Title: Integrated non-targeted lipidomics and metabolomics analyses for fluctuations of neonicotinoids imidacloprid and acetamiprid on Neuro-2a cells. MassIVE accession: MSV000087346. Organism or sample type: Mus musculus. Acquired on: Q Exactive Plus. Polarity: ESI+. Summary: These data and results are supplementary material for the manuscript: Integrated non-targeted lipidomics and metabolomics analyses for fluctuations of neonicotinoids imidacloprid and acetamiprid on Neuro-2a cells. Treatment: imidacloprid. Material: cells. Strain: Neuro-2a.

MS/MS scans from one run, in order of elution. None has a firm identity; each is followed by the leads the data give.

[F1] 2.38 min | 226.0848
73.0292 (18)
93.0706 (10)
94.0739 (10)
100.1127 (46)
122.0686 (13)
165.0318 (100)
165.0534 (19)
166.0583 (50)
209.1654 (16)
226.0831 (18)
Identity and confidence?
Fragments with one fitting formula: 100.1127 C6H14N+, 93.0706 C7H9+, 73.0292 C3H5O2+. No confident formula. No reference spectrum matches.

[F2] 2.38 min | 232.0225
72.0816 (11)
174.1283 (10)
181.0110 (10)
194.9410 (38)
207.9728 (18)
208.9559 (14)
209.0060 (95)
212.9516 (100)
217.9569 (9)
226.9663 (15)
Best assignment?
No confident formula. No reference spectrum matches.

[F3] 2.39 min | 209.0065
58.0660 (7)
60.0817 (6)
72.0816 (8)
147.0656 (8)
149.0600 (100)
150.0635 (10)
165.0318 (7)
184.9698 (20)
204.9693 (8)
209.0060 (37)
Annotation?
No confident formula. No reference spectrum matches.

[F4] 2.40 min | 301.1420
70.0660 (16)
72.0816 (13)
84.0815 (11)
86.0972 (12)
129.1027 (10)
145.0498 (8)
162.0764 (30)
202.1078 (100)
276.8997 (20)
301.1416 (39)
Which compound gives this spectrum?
Fragments with one fitting formula: 129.1027 C6H13N2O+, 86.0972 C5H12N+, 84.0815 C5H10N+, 72.0816 C4H10N+, 70.0660 C4H8N+. Possible markers: 70.0660 (proline immonium). No confident formula. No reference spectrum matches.

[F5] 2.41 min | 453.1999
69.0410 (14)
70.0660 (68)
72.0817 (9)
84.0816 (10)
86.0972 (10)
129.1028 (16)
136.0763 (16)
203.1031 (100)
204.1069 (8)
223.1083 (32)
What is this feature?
Fragments with one fitting formula: 136.0763 C8H10NO+, 129.1028 C6H13N2O+, 86.0972 C5H12N+, 84.0816 C5H10N+, 72.0817 C4H10N+, 70.0660 C4H8N+. Possible markers: 136.0763 (tyrosine immonium), 70.0660 (proline immonium). No confident formula. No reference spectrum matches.

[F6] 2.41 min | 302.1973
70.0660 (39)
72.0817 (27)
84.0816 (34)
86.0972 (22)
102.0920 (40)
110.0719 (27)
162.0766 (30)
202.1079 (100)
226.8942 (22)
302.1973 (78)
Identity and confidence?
C15H28NO5+; most likely C15H27NO5 as [M+H]+. No structure assigned. This scan alone may not settle the call.
Possible structures for C15H27NO5 [M+H]+ (probability): CC1(C)CC(OC(=O)CCC(=O)O)CC(C)(C)N1CCO 0.46; CC1(C)CC(O)CC(C)(C)N1CCOC(=O)CCC(=O)O 0.03; CCON1C(C)(C)CC(OC(=O)CCC(=O)O)CC1(C)C 0.03; other 0.48
Annotated peaks: 302.1973: C15H28NO5+ (precursor); 202.1079: C9H16NO4+; 162.0766: C6H12NO4+; 102.0920: C5H12NO+; 86.0972: C5H12N+; 84.0816: C5H10N+; 72.0817: C4H10N+; 70.0660: C4H8N+

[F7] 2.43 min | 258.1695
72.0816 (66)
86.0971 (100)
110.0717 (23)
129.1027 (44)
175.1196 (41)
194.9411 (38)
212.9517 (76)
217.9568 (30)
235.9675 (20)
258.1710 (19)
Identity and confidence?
Best ion formula, uncertain: C13H24NO4+. This scan alone may not settle the call.

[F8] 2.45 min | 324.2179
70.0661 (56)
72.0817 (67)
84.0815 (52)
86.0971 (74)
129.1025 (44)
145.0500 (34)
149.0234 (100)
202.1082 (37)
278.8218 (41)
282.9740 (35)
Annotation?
Best ion formula, uncertain: C18H30NO4+.
Annotated peaks: 202.1082: C9H16NO4+; 149.0234: C8H5O3+; 145.0500: C6H9O4+; 86.0971: C5H12N+; 84.0815: C5H10N+; 72.0817: C4H10N+; 70.0661: C4H8N+

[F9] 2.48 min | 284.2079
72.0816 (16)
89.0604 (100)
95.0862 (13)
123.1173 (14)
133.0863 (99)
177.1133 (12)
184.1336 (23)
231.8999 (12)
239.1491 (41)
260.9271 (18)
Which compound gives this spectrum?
Composition C12H30NO6+; not identified further. Likely class: Organooxygen compounds. This scan alone may not settle the call.
Annotated peaks: 239.1491: C10H23O6+ (loss of C2H7N); 184.1336: C10H18NO2+; 133.0863: C6H13O3+; 123.1173: C9H15+; 95.0862: C7H11+; 89.0604: C4H9O2+

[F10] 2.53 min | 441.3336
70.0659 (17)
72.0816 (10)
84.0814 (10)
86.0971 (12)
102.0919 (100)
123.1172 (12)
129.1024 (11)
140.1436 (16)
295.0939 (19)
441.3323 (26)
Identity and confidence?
Tentative formulas, best first: C24H45N2O5+ (83% of fragment height). If C24H45N2O5+: fragments: 140.1436 C9H18N+, 129.1024 C6H13N2O+, 123.1172 C9H15+, 102.0919 C5H12NO+, 86.0971 C5H12N+, 84.0814 C5H10N+, 72.0816 C4H10N+, 70.0659 C4H8N+. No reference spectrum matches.

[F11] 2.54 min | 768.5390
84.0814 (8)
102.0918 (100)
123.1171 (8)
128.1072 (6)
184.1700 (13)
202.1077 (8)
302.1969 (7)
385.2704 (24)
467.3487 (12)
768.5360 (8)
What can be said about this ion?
Fragments with one fitting formula: 123.1171 C9H15+, 102.0918 C5H12NO+, 84.0814 C5H10N+. No confident formula. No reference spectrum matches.

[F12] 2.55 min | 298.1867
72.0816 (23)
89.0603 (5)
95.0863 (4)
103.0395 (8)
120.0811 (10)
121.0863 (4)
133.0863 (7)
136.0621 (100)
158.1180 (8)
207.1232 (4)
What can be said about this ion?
Best ion formula, uncertain: C12H28NO7+. The call may need more than this one scan.
Annotated peaks: 158.1180: C8H16NO2+; 133.0863: C6H13O3+; 103.0395: C4H7O3+; 95.0863: C7H11+; 89.0603: C4H9O2+

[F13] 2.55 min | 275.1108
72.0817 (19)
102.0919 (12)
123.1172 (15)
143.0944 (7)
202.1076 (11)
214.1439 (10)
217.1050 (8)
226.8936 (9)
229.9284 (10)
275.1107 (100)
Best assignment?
Fragments with one fitting formula: 123.1172 C9H15+, 102.0919 C5H12NO+, 72.0817 C4H10N+. No confident formula. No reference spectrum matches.

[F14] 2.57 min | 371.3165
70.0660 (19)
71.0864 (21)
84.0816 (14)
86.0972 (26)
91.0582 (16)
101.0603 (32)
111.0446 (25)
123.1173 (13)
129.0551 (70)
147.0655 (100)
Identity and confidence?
Fragments with one fitting formula: 129.0551 C6H9O3+, 123.1173 C9H15+, 111.0446 C6H7O2+, 101.0603 C5H9O2+, 86.0972 C5H12N+, 84.0816 C5H10N+, 71.0864 C5H11+, 70.0660 C4H8N+. Possible markers: 86.0972 (leucine or isoleucine immonium), 70.0660 (proline immonium). No confident formula. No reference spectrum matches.

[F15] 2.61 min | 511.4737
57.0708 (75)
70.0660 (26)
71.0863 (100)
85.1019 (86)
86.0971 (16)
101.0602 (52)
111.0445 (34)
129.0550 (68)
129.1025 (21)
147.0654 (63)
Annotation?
Fragments with one fitting formula: 111.0445 C6H7O2+, 101.0602 C5H9O2+, 86.0971 C5H12N+, 85.1019 C6H13+, 71.0863 C5H11+, 70.0660 C4H8N+, 57.0708 C4H9+. Possible markers: 86.0971 (leucine or isoleucine immonium), 70.0660 (proline immonium). No confident formula. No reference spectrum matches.
